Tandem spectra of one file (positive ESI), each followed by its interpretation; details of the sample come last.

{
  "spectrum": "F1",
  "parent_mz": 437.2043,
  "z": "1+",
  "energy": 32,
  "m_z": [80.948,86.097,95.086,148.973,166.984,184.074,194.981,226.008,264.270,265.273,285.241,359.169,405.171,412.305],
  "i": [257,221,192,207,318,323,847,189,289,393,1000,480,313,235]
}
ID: Small ions: 95.086 C7H11+, 86.097 C5H12N+. No formula scored well. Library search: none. Observed at 933 s.

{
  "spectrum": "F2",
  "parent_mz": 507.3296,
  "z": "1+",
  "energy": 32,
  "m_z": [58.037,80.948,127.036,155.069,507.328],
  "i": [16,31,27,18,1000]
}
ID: Composition C27H48NaO7+; not identified further. A better scan would help confirm this. Observed at 934 s.

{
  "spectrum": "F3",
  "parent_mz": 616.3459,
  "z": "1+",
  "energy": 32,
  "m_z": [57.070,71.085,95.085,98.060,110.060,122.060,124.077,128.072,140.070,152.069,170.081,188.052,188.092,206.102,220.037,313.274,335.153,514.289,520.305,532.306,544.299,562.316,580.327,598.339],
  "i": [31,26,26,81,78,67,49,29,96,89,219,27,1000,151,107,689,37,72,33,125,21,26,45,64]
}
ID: C27H55NO12P+; most likely C27H54NO12P as [M+H]+. No structure assigned. Likely class: Glycerophospholipids. Estimated probability 0.85. Observed at 934 s.
Peak formulas, by exact mass: 98.060: C5H8NO+ | 110.060: C6H8NO+ | 122.060: C7H8NO+ | 124.077: C7H10NO+ | 140.070: C7H10NO2+ | 170.081: C8H12NO3+ | 188.092: C8H14NO4+ | 206.102: C8H16NO5+ | 220.037: C7H11NO5P+ | 313.274: C19H37O3+ | 580.327: C27H51NO10P+ (loss of 2 H2O)
Possible structures for C27H54NO12P [M+H]+ (probability): CCCCCCCCCCCCCCCC(=O)OCC(O)COP(=O)(O)OCCNCC1(O)OCC(O)C(O)C1O (0.41) | CCCCCCCCCCCCCCCC(=O)OC(CO)COP(=O)(O)OCCNCC1(O)OCC(O)C(O)C1O (0.13) | none of these (0.46)

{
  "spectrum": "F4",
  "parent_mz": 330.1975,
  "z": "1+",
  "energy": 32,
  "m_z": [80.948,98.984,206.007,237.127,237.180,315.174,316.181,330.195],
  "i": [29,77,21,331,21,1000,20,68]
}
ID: Candidate ion formulas, none certain: C22H24N3+ (59% of fragment height). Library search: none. Observed at 934 s.

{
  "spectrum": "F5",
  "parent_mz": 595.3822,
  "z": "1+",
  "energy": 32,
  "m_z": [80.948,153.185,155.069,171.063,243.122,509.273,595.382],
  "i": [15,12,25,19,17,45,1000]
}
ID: Tentative composition C33H55O9+. A better scan would help confirm this. Observed at 935 s.

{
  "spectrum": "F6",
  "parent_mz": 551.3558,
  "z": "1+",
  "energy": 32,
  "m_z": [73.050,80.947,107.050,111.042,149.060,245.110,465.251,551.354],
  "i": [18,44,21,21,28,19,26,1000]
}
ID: Composition C29H52NaO8+; not identified further. A better scan would help confirm this. Observed at 935 s.

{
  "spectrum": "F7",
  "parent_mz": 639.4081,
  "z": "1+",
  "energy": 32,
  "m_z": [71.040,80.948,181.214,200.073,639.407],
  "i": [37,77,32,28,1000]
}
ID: Tentative composition C33H60NaO10+. A better scan would help confirm this. Observed at 936 s.

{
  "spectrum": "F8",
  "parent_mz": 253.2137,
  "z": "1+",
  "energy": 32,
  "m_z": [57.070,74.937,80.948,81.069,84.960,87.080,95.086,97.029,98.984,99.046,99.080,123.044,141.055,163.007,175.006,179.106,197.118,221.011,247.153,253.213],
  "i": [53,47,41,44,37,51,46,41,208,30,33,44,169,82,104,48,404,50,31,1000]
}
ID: Small ions: 87.080 C5H11O+, 57.070 C4H9+. No formula scored well. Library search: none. Observed at 937 s.

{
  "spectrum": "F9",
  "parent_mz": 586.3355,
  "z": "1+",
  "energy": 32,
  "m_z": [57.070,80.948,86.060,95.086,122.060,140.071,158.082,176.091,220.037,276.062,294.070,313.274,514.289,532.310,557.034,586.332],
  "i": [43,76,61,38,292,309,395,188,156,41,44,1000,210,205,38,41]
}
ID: C26H53NO11P+; most likely C26H52NO11P as [M+H]+. No structure assigned. Estimated probability 0.72. Observed at 937 s.
Peak formulas, by exact mass: 57.070: C4H9+ | 86.060: C4H8NO+ | 122.060: C7H8NO+ | 140.071: C7H10NO2+ | 158.082: C7H12NO3+ | 176.091: C7H14NO4+ | 220.037: C7H11NO5P+ | 276.062: C10H15NO6P+ | 313.274: C19H37O3+ | 586.332: precursor

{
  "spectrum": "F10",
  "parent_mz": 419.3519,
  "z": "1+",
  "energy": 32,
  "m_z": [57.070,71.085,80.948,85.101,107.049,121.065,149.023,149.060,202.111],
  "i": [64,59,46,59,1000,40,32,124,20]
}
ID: C27H47O3+; most likely C27H46O3 as [M+H]+. No structure assigned. Likely class: Fatty Acyls. Estimated probability 0.97. The spectrum may be mixed. Observed at 938 s.
Peak formulas, by exact mass: 57.070: C4H9+ | 71.085: C5H11+ | 85.101: C6H13+ | 107.049: C7H7O+ | 121.065: C8H9O+ | 149.060: C9H9O2+
Possible structures for C27H46O3 [M+H]+ (probability): octadecyl 3-(4-hydroxyphenyl)propanoate, CCCCCCCCCCCCCCCCCCOC(=O)CCc1ccc(O)cc1 (0.29) | none of these (0.71)

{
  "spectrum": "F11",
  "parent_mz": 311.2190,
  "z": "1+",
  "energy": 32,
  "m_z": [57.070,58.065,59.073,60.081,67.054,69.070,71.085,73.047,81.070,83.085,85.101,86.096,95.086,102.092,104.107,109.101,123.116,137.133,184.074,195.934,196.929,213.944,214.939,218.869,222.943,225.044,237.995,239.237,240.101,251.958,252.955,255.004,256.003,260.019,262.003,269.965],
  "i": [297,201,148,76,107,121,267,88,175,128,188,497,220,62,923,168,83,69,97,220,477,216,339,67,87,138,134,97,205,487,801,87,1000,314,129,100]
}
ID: Small ions: 109.101 C8H13+, 104.107 C5H14NO+, 102.092 C5H12NO+, 95.086 C7H11+, 86.096 C5H12N+, 85.101 C6H13+, 83.085 C6H11+, 81.070 C6H9+, 71.085 C5H11+, 69.070 C5H9+, 67.054 C5H7+, 60.081 C3H10N+, 58.065 C3H8N+, 57.070 C4H9+. No formula scored well. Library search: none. The spectrum may be mixed. Observed at 939 s.

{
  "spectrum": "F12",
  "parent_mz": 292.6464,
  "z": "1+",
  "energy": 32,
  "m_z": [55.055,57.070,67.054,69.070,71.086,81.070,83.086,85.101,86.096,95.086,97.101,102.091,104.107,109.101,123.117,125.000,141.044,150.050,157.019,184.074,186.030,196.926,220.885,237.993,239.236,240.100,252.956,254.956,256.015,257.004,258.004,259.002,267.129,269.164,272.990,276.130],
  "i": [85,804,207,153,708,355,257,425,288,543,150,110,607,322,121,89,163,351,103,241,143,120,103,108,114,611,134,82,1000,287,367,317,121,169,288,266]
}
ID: Small ions: 86.096 C5H12N+, 85.101 C6H13+, 83.086 C6H11+, 81.070 C6H9+, 71.086 C5H11+, 69.070 C5H9+, 67.054 C5H7+, 57.070 C4H9+, 55.055 C4H7+. No formula scored well. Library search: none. The spectrum may be mixed. Observed at 939 s.

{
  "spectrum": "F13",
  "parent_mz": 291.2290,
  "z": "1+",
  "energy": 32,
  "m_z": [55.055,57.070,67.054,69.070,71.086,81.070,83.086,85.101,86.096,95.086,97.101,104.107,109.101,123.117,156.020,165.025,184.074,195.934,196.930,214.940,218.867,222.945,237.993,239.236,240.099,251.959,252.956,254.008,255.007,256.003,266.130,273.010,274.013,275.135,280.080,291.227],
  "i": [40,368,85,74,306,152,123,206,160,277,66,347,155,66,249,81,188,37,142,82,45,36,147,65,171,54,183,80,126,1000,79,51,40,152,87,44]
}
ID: Small ions: 123.117 C9H15+, 109.101 C8H13+, 104.107 C5H14NO+, 97.101 C7H13+, 95.086 C7H11+, 86.096 C5H12N+, 85.101 C6H13+, 83.086 C6H11+, 81.070 C6H9+, 71.086 C5H11+, 69.070 C5H9+, 67.054 C5H7+, 57.070 C4H9+. No formula scored well. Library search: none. The spectrum may be mixed. Observed at 939 s.

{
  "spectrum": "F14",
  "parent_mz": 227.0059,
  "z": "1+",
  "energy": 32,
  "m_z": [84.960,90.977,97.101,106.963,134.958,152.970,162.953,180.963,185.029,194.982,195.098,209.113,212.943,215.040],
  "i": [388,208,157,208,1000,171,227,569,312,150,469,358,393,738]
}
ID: Neutral losses: C2H6O to 180.963. No formula scored well. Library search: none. The spectrum may be mixed. Observed at 939 s.

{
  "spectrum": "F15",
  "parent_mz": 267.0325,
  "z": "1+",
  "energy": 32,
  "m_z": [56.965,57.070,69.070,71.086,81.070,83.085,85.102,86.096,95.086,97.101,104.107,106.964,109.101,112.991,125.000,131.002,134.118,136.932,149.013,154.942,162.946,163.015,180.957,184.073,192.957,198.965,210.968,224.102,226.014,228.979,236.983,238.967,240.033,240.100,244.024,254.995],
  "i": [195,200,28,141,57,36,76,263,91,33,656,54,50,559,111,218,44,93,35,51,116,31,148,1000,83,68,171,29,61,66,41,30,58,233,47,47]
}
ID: Small ions: 81.070 C6H9+, 57.070 C4H9+. No formula scored well. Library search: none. The spectrum may be mixed. Observed at 940 s.

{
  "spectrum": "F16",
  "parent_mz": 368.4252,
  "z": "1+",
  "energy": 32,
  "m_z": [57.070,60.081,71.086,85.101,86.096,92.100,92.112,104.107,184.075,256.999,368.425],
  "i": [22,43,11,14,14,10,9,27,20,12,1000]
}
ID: Small ions: 104.107 C5H14NO+, 86.096 C5H12N+, 85.101 C6H13+, 71.086 C5H11+, 60.081 C3H10N+, 57.070 C4H9+. No formula scored well. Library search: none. Observed at 940 s.

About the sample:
Source: Homo sapiens
MS platform: Thermo Q Exactive HF-X Orbitrap
Birth outcome: Not-live birth
Material: seminal plasma
Clinical group: low semen quality
Sample metadata: seminal quality: LSQ; chromatography: Reversed phase; Acquity UPLC HSS T3 C18 (100 x 2.1mm, 1.8um)
Dataset: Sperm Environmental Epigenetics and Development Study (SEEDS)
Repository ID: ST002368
